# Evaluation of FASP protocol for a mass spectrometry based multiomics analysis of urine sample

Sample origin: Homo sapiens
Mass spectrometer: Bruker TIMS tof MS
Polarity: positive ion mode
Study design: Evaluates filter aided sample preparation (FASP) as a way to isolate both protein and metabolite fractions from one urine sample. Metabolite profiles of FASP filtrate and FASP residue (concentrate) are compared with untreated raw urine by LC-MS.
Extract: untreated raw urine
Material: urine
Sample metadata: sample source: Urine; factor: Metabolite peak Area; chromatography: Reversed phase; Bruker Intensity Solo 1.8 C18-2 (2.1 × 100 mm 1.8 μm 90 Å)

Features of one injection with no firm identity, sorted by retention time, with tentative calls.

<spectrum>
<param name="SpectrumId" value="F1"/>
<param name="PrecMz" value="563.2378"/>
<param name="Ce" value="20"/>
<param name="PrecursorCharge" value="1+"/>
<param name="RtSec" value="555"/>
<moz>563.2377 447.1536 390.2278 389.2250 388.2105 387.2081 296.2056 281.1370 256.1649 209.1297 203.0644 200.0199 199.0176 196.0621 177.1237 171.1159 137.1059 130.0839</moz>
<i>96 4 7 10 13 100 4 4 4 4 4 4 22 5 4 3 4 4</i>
<assignment>"C27H40NaO11+ (precursor)" "" "" "C21H34NaO5+" "" "C21H32NaO5+" "" "" "" "" "" "" "" "" "" "" "" ""</assignment>
</spectrum>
Best ion formula, uncertain: C27H40NaO11+. A better scan would help confirm this. Confidence 0.90.

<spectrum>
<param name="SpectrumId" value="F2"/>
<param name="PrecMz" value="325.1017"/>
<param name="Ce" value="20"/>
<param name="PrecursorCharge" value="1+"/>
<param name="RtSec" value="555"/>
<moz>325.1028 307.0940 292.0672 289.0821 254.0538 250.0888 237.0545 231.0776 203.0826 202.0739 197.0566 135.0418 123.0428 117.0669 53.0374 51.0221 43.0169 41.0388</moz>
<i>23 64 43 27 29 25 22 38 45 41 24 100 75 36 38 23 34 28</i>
<assignment>"C19H17O5+ (precursor)" "C19H15O4+ (H2O lost)" "" "C19H13O3+ (2 H2O lost)" "" "" "C15H9O3+ (C4H8O2 lost)" "C17H11O+ (C2H6O4 lost)" "C16H11+" "" "C13H9O2+" "C8H7O2+" "C7H7O2+" "" "C4H5+" "C4H3+" "C2H3O+" "C3H5+"</assignment>
</spectrum>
Ion formula C19H17O5+; adduct and structure open. A better scan would help confirm this. Confidence 0.95.

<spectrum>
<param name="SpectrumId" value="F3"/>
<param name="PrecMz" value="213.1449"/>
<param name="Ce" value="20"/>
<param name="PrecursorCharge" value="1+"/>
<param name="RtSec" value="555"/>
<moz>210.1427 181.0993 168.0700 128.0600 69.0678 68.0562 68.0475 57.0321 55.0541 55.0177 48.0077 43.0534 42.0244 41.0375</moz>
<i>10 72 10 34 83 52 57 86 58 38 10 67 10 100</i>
<assignment>"" "" "" "" "C5H9+" "" "" "C3H5O+" "C4H7+" "C3H3O+" "" "C3H7+" "" "C3H5+"</assignment>
</spectrum>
Ion formula C12H21O3+; adduct and structure open. A better scan would help confirm this. Confidence 0.95.
Chance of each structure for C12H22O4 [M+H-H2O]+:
2-[5-(3-hydroxypentan-2-yl)oxolan-2-yl]propanoic acid, CCC(O)C(C)C1CCC(C(C)C(=O)O)O1 0.29
other 0.71

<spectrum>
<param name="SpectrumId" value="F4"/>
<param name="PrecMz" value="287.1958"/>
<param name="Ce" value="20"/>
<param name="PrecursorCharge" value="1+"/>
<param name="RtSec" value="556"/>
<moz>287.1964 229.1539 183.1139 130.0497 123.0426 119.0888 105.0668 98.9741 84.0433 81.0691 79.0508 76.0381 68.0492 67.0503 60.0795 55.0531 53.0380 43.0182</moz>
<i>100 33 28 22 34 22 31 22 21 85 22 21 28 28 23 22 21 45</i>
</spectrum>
Best ion formula, uncertain: C19H27O2+. A better scan would help confirm this.

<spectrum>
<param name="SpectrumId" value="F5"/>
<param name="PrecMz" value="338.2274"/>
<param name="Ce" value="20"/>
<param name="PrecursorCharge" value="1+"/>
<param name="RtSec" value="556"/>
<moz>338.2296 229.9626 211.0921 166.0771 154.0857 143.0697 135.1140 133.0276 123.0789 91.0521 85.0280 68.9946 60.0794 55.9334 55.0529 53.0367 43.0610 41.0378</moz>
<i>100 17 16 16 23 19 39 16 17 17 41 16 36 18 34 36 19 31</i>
<assignment>"C19H32NO4+ (precursor)" "" "" "" "C8H12NO2+" "C7H11O3+" "" "C8H5O2+" "C8H11O+" "C7H7+" "C4H5O2+" "" "C3H10N+" "" "C4H7+" "C4H5+" "" "C3H5+"</assignment>
</spectrum>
Best ion formula, uncertain: C19H32NO4+. A better scan would help confirm this. Confidence 0.72.

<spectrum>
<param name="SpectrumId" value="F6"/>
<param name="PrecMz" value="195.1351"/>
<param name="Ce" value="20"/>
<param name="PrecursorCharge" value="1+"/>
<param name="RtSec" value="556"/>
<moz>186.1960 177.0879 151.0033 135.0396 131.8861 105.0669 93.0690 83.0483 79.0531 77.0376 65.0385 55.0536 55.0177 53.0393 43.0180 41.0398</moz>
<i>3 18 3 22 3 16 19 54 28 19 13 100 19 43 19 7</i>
<assignment>"" "" "" "" "" "" "C7H9+" "C5H7O+" "C6H7+" "C6H5+" "C5H5+" "C4H7+" "C3H3O+" "C4H5+" "C2H3O+" "C3H5+"</assignment>
</spectrum>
Best ion formula, uncertain: C12H19O2+. Confidence 0.70.

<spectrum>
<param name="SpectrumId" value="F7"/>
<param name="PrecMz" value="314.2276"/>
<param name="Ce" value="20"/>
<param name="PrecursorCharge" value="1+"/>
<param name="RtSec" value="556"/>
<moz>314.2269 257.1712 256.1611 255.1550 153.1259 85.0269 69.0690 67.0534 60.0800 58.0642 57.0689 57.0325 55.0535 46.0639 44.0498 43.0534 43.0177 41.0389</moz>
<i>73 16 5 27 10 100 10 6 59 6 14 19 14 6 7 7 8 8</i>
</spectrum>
Losses from the precursor: C3H9N to 255.1550. By mass alone: 69.0690 C5H9+, 60.0800 C3H10N+, 58.0642 C3H8N+, 57.0689 C4H9+, 57.0325 C3H5O+, 55.0535 C4H7+, 46.0639 C2H8N+, 44.0498 C2H6N+, 43.0534 C3H7+, 43.0177 C2H3O+, 41.0389 C3H5+. Candidate ion formulas, none certain: C17H32NO4+ 0.29.

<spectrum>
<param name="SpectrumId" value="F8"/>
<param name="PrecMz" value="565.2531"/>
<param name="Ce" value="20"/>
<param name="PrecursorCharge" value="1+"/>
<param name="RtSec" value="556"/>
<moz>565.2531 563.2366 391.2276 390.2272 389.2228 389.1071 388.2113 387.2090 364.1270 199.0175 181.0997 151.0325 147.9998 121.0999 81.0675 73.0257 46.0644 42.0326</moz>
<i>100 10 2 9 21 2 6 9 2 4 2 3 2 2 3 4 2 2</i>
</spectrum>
Best ion formula, uncertain: C27H42NaO11+. A better scan would help confirm this.

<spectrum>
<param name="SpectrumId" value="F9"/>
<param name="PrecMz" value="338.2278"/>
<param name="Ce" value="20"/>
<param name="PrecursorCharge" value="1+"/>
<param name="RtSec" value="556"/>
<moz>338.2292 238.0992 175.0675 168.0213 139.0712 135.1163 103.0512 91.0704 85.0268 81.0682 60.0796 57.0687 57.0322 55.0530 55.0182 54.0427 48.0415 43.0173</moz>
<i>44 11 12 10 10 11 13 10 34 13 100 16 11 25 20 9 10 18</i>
<assignment>"C19H32NO4+ (precursor)" "" "" "" "" "C10H15+" "" "" "C4H5O2+" "C6H9+" "C3H10N+" "C4H9+" "C3H5O+" "C4H7+" "C3H3O+" "" "" "C2H3O+"</assignment>
</spectrum>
Best ion formula, uncertain: C19H32NO4+. A better scan would help confirm this. Confidence 0.72.

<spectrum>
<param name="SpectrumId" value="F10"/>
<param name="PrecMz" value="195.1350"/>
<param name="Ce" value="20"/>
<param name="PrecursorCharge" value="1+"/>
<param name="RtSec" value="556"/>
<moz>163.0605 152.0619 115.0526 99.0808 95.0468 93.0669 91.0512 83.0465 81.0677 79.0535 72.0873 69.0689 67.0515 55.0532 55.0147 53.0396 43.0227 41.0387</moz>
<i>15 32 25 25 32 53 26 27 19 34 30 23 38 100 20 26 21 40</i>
<assignment>"" "" "C9H7+ (C3H12O2 lost)" "C6H11O+ (C6H8O lost)" "C6H7O+" "" "" "" "C6H9+" "C6H7+" "" "C5H9+" "" "C4H7+" "" "C4H5+" "" "C3H5+"</assignment>
</spectrum>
Best ion formula, uncertain: C12H19O2+. Confidence 0.72.

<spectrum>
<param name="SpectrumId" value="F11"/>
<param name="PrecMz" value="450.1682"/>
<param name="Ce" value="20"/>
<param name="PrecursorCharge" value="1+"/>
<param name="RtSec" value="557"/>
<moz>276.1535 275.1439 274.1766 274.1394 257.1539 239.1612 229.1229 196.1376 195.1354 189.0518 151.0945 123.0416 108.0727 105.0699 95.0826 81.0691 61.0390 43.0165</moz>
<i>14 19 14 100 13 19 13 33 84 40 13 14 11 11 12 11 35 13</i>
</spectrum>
Losses from the precursor: C6H8O6 to 274.1394. By mass alone: 43.0165 C2H3O+.

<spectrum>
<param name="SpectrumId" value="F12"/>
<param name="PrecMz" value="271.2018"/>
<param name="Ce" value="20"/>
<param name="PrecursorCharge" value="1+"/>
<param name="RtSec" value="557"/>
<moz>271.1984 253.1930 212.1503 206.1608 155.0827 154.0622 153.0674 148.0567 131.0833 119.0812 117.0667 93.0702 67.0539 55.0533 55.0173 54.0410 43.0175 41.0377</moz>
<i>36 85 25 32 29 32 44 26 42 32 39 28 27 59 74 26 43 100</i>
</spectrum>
Ion formula C19H27O+; adduct and structure open. A better scan would help confirm this.

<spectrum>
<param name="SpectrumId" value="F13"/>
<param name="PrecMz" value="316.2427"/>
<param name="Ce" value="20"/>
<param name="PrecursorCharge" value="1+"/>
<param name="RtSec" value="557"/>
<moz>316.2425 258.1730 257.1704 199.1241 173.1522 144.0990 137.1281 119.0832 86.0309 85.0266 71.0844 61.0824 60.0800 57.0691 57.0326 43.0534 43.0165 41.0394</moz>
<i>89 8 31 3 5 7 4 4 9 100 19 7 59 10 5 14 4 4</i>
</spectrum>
Losses from the precursor: C3H9N to 257.1704. By mass alone: 71.0844 C5H11+, 60.0800 C3H10N+, 57.0691 C4H9+, 57.0326 C3H5O+, 43.0534 C3H7+. Candidate ion formulas, none certain: C17H34NO4+ 0.38.

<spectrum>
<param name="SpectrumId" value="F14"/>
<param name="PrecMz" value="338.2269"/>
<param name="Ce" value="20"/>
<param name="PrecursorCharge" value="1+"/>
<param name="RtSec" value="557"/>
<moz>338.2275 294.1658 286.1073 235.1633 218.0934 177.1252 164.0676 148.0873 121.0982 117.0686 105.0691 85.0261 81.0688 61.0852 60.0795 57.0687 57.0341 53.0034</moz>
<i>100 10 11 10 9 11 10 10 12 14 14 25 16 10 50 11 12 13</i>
<assignment>"C19H32NO4+ (precursor)" "C16H24NO4+ (C3H8 lost)" "" "" "" "C12H17O+" "" "" "" "C9H9+" "C8H9+" "C4H5O2+" "C6H9+" "" "C3H10N+" "C4H9+" "C3H5O+" "C3HO+"</assignment>
</spectrum>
Ion C19H32NO4+, likely [M+H]+ of C19H31NO4; structure open. A better scan would help confirm this. Confidence 0.71.

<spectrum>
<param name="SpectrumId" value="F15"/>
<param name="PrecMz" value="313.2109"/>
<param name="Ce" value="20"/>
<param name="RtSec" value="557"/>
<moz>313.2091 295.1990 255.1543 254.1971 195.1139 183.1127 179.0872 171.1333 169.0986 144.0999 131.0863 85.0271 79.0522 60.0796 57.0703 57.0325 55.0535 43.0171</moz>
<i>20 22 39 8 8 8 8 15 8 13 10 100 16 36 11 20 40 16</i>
<assignment>"C16H29N2O4+ (precursor)" "C16H27N2O3+ (H2O lost)" "" "" "" "C9H15N2O2+" "" "" "C13H13+" "C7H14NO2+" "C10H11+" "C4H5O2+" "C6H7+" "C3H10N+" "C4H9+" "C3H5O+" "C4H7+" "C2H3O+"</assignment>
</spectrum>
Best ion formula, uncertain: C16H29N2O4+. Confidence 0.58.

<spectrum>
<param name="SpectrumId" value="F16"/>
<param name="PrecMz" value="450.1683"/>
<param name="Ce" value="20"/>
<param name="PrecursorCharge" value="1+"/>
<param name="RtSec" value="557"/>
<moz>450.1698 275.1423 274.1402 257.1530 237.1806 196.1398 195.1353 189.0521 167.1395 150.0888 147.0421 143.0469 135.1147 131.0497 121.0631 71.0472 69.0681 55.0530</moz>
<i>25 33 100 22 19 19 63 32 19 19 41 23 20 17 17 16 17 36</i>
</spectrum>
Losses from the precursor: C6H8O6 to 274.1402. By mass alone: 69.0681 C5H9+, 55.0530 C4H7+.

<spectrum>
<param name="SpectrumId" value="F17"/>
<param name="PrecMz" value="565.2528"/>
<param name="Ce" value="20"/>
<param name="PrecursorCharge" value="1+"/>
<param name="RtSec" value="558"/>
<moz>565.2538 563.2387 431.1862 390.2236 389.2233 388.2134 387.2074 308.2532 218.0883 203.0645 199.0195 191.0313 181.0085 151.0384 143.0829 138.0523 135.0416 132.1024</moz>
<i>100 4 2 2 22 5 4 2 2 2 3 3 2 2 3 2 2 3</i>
<assignment>"C27H42NaO11+ (precursor)" "" "" "" "C21H34NaO5+" "" "" "" "" "C10H12NaO3+" "C6H8NaO6+" "" "C6H6NaO5+" "C8H7O3+" "" "" "" ""</assignment>
</spectrum>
Best ion formula, uncertain: C27H42NaO11+. A better scan would help confirm this. Confidence 0.84.

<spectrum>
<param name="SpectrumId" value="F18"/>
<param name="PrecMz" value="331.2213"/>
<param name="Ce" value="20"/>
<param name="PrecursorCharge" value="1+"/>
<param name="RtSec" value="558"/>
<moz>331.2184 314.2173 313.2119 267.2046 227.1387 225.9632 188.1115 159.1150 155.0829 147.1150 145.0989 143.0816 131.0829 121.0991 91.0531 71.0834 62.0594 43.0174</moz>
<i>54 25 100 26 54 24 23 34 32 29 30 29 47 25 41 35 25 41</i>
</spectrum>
Losses from the precursor: H2O to 313.2119, CH2O2 + H2O to 267.2046. By mass alone: 71.0834 C5H11+, 62.0594 C2H8NO+, 43.0174 C2H3O+.

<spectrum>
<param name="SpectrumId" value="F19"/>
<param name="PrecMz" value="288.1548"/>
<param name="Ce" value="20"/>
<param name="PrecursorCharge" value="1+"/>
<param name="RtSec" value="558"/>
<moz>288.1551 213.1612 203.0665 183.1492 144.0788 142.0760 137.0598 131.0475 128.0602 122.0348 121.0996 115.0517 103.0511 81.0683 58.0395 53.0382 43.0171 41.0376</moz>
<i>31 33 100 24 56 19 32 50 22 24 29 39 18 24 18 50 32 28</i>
<assignment>"C17H22NO3+ (precursor)" "C16H21+ (CHNO3 lost)" "" "" "C10H10N+" "" "C8H9O2+" "C9H7O+" "" "" "C9H13+" "" "" "C6H9+" "" "C4H5+" "C2H3O+" "C3H5+"</assignment>
</spectrum>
Ion formula C17H22NO3+; adduct and structure open. A better scan would help confirm this. Confidence 0.92.

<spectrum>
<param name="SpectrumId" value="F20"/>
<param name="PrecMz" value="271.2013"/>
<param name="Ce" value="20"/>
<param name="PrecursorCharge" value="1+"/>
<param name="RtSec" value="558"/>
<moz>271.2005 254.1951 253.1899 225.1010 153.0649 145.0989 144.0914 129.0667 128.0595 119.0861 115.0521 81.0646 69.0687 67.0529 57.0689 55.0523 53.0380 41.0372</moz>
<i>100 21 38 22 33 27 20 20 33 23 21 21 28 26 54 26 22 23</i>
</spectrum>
Losses from the precursor: H2O to 253.1899. By mass alone: 69.0687 C5H9+, 57.0689 C4H9+, 55.0523 C4H7+, 41.0372 C3H5+. Candidate ion formulas, none certain: C14H27N2O3+ 0.36.

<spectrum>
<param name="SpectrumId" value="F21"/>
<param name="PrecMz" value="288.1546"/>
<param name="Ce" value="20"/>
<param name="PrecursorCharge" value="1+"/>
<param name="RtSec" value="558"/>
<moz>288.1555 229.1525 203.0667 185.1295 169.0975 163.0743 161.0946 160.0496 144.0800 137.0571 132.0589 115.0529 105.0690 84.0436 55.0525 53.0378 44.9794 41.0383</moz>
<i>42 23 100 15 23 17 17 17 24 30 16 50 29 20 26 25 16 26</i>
<assignment>"C17H22NO3+ (precursor)" "" "" "C14H17+" "" "C10H11O2+" "C11H13O+" "" "C10H10N+" "C8H9O2+" "" "C9H7+" "C8H9+" "C4H6NO+" "C4H7+" "C4H5+" "" "C3H5+"</assignment>
</spectrum>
Ion formula C17H22NO3+; adduct and structure open. A better scan would help confirm this. Confidence 0.92.

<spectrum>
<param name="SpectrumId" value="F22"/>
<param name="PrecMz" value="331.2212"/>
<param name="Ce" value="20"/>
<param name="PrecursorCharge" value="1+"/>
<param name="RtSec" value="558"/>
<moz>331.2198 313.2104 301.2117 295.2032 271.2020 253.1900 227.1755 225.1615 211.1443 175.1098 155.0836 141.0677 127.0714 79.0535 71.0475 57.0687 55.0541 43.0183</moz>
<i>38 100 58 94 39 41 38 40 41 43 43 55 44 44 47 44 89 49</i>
<assignment>"" "" "C20H29O2+ (CH2O lost)" "C21H27O+ (2 H2O lost)" "C19H27O+ (C2H4O2 lost)" "" "" "C17H21+" "" "C12H15O+" "C12H11+" "C11H9+" "" "C6H7+" "C4H7O+" "C4H9+" "C4H7+" "C2H3O+"</assignment>
</spectrum>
Ion formula C21H31O3+; adduct and structure open. A better scan would help confirm this. Confidence 0.96.
Chance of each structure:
Bezisterim, C#CC1(O)CCC2C3C(O)C=C4CC(O)CCC4(C)C3CCC21C as [M+H]+ 0.21
11alpha,12alpha-Epoxy-5beta-pregnane-3,20-dione, CC(=O)C1CCC2C3CCC4CC(=O)CCC4(C)C3C3OC3C12C as [M+H]+ 0.03
17alpha,21-Dihydroxypregnenolone, CC12CCC(O)CC1=CCC1C2CCC2(C)C1CCC2(O)C(=O)CO as [M+H-H2O]+ 0.03
other 0.73

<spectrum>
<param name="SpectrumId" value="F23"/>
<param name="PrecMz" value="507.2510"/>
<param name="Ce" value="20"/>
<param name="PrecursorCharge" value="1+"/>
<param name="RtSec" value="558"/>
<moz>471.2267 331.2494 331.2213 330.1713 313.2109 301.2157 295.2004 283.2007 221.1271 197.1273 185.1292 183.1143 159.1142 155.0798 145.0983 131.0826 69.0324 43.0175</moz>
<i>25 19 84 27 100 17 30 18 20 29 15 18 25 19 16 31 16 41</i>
<assignment>"" "" "C21H31O3+" "" "C21H29O2+" "C20H29O2+" "" "" "" "" "" "C14H15+" "C12H15+" "" "" "" "C4H5O+" "C2H3O+"</assignment>
</spectrum>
Best ion formula, uncertain: C27H39O9+. A better scan would help confirm this. Confidence 0.72.
Chance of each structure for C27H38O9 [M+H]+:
11-Hydroxyprogesterone 11-glucuronide, CC(=O)C1CCC2C3CCC4=CC(=O)CCC4(C)C3C(OC3OC(C(=O)O)C(O)C(O)C3O)CC12C 0.24
other 0.76

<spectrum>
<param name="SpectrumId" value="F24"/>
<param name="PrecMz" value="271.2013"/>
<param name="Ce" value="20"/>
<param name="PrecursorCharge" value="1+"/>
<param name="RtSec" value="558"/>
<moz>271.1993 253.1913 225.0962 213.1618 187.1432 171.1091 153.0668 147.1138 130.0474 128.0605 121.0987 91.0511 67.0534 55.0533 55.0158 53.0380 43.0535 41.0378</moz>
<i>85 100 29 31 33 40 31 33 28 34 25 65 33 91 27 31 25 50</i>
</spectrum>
Losses from the precursor: H2O to 253.1913. By mass alone: 55.0533 C4H7+, 55.0158 C3H3O+, 43.0535 C3H7+, 41.0378 C3H5+. Candidate ion formulas, none certain: C14H27N2O3+ 0.32.

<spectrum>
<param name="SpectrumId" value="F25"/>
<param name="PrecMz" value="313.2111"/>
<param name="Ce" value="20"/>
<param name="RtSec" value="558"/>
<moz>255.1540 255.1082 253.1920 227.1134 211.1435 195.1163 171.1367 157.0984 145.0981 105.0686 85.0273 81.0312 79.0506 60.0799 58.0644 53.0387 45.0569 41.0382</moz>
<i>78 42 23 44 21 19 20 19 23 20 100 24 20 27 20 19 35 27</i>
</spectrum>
Best ion formula, uncertain: C21H29O2+. A better scan would help confirm this. Much of the strong signal is not assigned to this ion.
